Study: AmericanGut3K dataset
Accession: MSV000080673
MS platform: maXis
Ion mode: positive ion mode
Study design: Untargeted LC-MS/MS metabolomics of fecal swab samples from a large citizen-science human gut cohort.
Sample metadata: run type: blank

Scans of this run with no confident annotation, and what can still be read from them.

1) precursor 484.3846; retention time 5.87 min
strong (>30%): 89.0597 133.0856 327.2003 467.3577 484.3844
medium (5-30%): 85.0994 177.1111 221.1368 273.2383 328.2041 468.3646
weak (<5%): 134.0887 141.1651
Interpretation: Neutral losses: NH3 to 467.3577. Peaks explained: 467.3577 C24H51O8+, 89.0597 C4H9O2+. Tentatively CCCCCCCCCCOCCOCCOCCOCCOCCOCCOCCO or a related isomer (C24H50O8, [M+NH4]+). Likely class: Organooxygen compounds.
Candidates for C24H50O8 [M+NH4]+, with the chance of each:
CCCCCCCCCCOCCOCCOCCOCCOCCOCCOCCO (58%)
CC(C)CCCCCCCOCCOCCOCCOCCOCCOCCOCCO (6%)
something else (36%)

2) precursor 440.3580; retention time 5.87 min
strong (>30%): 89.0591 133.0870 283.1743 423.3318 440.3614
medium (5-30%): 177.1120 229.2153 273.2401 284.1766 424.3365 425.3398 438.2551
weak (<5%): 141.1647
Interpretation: Neutral losses: NH3 to 423.3318. Assigned ions: 423.3318 C22H47O7+, 283.1743 C12H27O7+. Tentatively CCCCCCCCCCOCCOCCOCCOCCOCCOCCO or a related isomer (C22H46O7, [M+NH4]+). Likely class: Organooxygen compounds.
Candidates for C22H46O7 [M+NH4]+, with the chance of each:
CCCCCCCCCCOCCOCCOCCOCCOCCOCCO (62%)
CC(C)CCCCCCCOCCOCCOCCOCCOCCOCCO (5%)
CCCCCC(CCC)COCCOCCOCCOCCOCCOCCO (3%)
something else (30%)

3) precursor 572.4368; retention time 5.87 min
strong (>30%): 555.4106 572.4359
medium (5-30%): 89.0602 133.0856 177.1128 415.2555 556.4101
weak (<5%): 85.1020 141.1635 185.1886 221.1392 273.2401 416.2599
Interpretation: Neutral losses: NH3 to 555.4106. Fragment formulas: 555.4106 C28H59O10+, 415.2555 C18H39O10+, 273.2401 C16H33O3+, 221.1392 C10H21O5+, 89.0602 C4H9O2+, 85.1020 C6H13+. Tentatively CCCCCCCCCCOCCOCCOCCOCCOCCOCCOCCOCCOCCO or a related isomer (C28H58O10, [M+NH4]+).
Candidates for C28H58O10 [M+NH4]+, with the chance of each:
CCCCCCCCCCOCCOCCOCCOCCOCCOCCOCCOCCOCCO (38%)
something else (62%)

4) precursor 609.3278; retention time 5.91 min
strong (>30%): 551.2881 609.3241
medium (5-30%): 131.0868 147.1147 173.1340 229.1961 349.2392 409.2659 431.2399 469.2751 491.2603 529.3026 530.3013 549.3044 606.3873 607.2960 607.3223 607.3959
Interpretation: Neutral losses: C2H4O2 to 549.3044. Ion formula probably C33H45N4O7+. This spectrum alone may not be enough to confirm it.

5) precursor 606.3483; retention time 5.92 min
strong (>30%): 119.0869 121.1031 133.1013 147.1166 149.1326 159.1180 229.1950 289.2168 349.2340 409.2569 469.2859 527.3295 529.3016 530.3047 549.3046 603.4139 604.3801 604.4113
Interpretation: Ion formula probably C29H52NO12+. This scan alone may not settle the call.

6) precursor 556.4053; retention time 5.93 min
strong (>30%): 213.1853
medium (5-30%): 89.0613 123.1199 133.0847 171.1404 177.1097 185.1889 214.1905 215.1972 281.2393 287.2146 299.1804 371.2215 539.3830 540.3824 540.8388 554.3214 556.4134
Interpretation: Likely formula C27H54O10 ([M+NH4]+, ion C27H58NO10+). This scan alone may not settle the call.
Candidates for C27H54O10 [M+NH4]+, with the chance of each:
CCCCCCCCCCC(=O)OCCOCCOCCOCCOCCOCCOCCOCCO (in silico) (17%)
something else (83%)

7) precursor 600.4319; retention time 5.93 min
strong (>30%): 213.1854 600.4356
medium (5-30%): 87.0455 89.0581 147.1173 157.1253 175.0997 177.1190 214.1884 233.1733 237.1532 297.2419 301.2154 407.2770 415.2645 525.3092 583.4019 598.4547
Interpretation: Neutral losses: NH3 to 583.4019. Likely formula C29H58O11 ([M+NH4]+, ion C29H62NO11+). This scan alone may not settle the call.
Candidates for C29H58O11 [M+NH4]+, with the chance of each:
CCCCCCCCCCC(=O)OCCOCCOCCOCCOCCOCCOCCOCCOCCO (in silico) (17%)
something else (83%)

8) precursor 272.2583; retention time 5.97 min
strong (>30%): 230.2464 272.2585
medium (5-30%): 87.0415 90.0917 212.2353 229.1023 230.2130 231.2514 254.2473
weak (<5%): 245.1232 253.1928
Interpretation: Neutral losses: C2H2O to 230.2464. The ion is C16H34NO2+. This scan alone may not settle the call.

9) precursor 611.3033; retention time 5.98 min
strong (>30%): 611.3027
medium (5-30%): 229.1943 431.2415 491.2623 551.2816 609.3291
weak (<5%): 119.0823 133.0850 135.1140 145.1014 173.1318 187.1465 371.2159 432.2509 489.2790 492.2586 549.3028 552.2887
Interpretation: Neutral losses: C2H4O2 to 551.2816, C6H12O6 to 431.2415. Ion formula probably C29H48NaO12+. This scan alone may not settle the call.

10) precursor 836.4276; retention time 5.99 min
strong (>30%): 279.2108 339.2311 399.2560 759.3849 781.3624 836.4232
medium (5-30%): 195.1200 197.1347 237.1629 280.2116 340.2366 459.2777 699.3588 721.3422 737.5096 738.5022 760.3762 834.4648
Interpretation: Ion formula probably C39H66NO18+. This ion alone may not settle the call.

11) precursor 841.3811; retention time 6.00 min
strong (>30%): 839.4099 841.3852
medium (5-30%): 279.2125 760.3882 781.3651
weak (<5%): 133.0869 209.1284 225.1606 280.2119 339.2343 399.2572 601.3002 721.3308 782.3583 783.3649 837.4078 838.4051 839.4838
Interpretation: Ion formula probably C41H54N8NaO10+. This scan alone may not settle the call.

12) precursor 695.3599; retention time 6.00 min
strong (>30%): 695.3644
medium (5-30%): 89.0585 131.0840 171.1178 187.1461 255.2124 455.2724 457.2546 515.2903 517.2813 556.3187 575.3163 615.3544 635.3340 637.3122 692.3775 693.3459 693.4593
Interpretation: Ion formula probably C36H55O13+. This scan alone may not settle the call.

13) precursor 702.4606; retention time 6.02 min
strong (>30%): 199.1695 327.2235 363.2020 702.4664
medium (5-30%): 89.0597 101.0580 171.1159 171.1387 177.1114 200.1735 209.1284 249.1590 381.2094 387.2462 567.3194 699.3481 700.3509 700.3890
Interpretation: Ion formula probably C33H68NO14+. This scan alone may not settle the call.

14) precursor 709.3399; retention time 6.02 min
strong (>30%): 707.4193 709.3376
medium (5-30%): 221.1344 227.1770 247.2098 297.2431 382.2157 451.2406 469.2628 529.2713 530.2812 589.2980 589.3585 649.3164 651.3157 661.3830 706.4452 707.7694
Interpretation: Neutral losses: C2H4O2 to 649.3164. Ion formula probably C34H54NaO14+. This scan alone may not settle the call.

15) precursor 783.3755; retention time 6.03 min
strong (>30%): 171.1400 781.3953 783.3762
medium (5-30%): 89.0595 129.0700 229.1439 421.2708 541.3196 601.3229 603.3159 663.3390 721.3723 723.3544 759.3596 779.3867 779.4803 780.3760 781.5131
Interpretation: Neutral losses: C2H4O2 to 723.3544. Small ions: 129.0700 C10H9+, 89.0595 C4H9O2+. Often a marker: 89.0595 (polyethylene glycol unit); isomers are possible.

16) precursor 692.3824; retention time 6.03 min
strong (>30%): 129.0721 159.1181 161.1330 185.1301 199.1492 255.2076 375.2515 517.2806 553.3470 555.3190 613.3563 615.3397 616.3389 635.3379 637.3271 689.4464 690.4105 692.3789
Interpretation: Ion formula probably C33H58NO14+. This scan alone may not settle the call.

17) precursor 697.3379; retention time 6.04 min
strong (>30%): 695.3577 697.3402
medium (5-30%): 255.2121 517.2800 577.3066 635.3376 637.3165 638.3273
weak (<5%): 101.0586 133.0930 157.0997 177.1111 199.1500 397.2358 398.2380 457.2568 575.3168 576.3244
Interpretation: Neutral losses: C2H4O2 to 637.3165. Ion formula probably C33H54NaO14+. This scan alone may not settle the call.

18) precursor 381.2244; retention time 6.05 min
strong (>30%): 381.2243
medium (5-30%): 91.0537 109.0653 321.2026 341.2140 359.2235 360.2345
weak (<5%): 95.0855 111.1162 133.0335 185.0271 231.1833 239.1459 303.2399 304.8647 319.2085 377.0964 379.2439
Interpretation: Neutral losses: C2H4O2 to 321.2026. Ion formula probably C19H34NaO6+. This scan alone may not settle the call.

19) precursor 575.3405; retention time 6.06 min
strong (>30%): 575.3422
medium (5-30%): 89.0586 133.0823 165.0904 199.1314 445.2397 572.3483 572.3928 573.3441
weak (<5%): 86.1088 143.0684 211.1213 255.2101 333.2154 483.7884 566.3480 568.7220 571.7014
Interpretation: Ion formula probably C29H51O11+. This scan alone may not settle the call.

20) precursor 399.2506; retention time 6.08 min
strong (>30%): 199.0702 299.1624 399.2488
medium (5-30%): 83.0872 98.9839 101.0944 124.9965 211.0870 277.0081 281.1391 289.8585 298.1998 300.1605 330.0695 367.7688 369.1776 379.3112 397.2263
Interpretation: Peaks explained: 299.1624 C12H28O6P+, 98.9839 H4O4P+. [M+H]+ of C18H39O7P; best candidate, uncertain: Tri(butoxyethyl)phosphate, CCCCOCCOP(=O)(OCCOCCCC)OCCOCCCC.

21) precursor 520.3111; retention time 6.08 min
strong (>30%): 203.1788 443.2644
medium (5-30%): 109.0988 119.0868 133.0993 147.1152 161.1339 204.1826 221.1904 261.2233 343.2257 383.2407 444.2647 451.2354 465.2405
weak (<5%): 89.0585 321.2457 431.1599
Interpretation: The ion is C25H46NO10+. This scan alone may not settle the call.

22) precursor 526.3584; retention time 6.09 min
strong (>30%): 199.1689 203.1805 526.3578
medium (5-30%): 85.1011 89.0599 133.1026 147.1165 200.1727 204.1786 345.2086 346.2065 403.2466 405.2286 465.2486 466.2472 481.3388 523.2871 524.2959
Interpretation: Fragments: 481.3388 C24H49O9+, 199.1689 C12H23O2+, 147.1165 C11H15+, 89.0599 C4H9O2+, 85.1011 C6H13+. Ion formula probably C25H52NO10+.

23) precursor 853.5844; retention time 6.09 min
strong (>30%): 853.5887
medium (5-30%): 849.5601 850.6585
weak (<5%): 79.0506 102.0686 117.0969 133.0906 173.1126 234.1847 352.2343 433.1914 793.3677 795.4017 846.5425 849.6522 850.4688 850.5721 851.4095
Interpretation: Ion formula probably C42H86NaO15+. This ion alone may not settle the call.

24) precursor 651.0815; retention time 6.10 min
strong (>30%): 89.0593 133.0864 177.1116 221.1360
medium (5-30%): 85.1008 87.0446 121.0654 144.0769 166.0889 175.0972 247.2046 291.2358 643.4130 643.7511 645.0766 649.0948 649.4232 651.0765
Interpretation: Small ions: 121.0654 C8H9O+, 89.0593 C4H9O2+, 87.0446 C4H7O2+, 85.1008 C6H13+. Often a marker: 89.0593 (polyethylene glycol unit); isomers are possible.

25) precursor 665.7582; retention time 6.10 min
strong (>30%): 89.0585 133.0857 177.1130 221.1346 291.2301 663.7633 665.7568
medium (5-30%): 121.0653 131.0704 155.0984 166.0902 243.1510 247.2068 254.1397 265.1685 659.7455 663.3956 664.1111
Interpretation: Small ions: 131.0704 C6H11O3+, 121.0653 C8H9O+, 89.0585 C4H9O2+. Often a marker: 89.0585 (polyethylene glycol unit); isomers are possible.
